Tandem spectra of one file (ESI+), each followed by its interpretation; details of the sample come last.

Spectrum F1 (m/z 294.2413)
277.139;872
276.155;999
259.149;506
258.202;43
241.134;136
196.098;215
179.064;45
Best ion formula, uncertain: C18H32NO2+. Much of the strong signal is not assigned to this ion. tR 626 s.

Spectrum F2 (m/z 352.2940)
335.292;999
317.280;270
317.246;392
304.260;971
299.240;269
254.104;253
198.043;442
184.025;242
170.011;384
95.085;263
Best ion formula, uncertain: C20H38N3O2+. This scan alone may not settle the call. tR 641 s.

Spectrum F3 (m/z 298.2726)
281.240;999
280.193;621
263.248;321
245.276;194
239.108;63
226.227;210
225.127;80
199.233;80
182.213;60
Ion formula C18H36NO2+; adduct and structure open. Much of the strong signal is not assigned to this ion. tR 645 s.

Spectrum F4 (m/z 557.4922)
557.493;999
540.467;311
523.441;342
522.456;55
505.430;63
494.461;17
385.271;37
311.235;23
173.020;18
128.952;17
Mass differences fit NH3 to 540.467, H2O + NH3 to 522.456. No formula scored well. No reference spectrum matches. tR 645 s.

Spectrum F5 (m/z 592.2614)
505.230;310 "C25H39NaO7P+ (C3H5NO2 lost)"
487.218;97
407.255;123
385.272;289
207.997;999 "C3H8NNaO6P+"
120.966;249
110.021;45 "C3H5NNaO2+"
Likely the lipid LPS 22:6 (C28H44NO9P, [M+Na]+). (p = 0.79). tR 660 s.

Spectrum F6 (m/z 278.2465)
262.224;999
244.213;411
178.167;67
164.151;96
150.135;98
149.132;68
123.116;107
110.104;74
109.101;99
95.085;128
Ion formula C18H32NO+; adduct and structure open. This scan alone may not settle the call. Much of the strong signal is not assigned to this ion. tR 662 s.

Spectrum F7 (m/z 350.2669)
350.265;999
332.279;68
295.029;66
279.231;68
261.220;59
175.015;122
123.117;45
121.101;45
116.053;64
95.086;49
By mass alone: 121.101 C9H13+, 95.086 C7H11+. No formula scored well. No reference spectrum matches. tR 665 s.

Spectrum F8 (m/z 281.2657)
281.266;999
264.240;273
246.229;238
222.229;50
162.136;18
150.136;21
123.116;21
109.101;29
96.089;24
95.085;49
Ion formula C18H34NO+; adduct and structure open. The selected precursor is its M+1 isotope peak. tR 670 s.

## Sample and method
Source: Mus musculus
Mass spectrometer: LTQ Orbitrap Velos
Method: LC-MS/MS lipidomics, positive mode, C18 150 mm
Treatment: mock (PBS)
Extract: MPLEx chloroform/methanol, lipid phase
Strain: C57BL/6J
Material: brain cortex
Time: 2 days
Dataset: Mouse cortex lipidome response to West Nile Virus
Keywords: omics, lipidomics, WNV
Repository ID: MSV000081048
